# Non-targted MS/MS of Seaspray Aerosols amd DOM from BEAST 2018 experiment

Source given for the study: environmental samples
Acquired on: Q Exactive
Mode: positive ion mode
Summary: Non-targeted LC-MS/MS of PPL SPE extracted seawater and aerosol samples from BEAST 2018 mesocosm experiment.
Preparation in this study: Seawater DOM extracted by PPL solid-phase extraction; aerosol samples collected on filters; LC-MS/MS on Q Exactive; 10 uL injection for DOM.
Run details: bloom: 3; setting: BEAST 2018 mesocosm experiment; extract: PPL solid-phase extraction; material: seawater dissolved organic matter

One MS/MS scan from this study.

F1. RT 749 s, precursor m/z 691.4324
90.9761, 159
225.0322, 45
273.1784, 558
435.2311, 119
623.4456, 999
Candidate ion formulas, none certain: C34H63N2O12+, score 0.60. If C34H63N2O12+: fragments: 435.2311 C19H35N2O9+, 273.1784 C13H25N2O4+.
